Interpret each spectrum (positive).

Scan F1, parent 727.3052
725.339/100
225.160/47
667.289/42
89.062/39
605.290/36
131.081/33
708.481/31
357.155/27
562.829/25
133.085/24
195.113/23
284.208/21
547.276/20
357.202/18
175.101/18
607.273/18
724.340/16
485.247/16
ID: Low-mass fragments fit 131.081 C5H11N2O2+. Observed at 331 s.

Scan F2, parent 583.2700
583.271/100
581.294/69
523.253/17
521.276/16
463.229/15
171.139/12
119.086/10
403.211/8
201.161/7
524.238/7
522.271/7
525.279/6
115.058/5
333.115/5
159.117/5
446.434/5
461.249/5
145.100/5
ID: Ion formula probably C27H44NaO12+. A better scan would help confirm this. Observed at 332 s.

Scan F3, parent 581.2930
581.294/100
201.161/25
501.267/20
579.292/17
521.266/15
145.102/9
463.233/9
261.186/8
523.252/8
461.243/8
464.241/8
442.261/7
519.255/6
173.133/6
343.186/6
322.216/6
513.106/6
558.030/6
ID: Ion formula probably C28H46NaO11+. A better scan would help confirm this. Observed at 334 s.

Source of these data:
Sample origin: Homo sapiens
Mass spectrometer: maXis impact HD
Extract: 90% ethanol-water
Method: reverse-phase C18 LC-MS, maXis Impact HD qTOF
Material: stool (fecal swab)
Study: American Gut Phase 1 - Metabolomics
Keywords: human, stool, fecal, metabolome
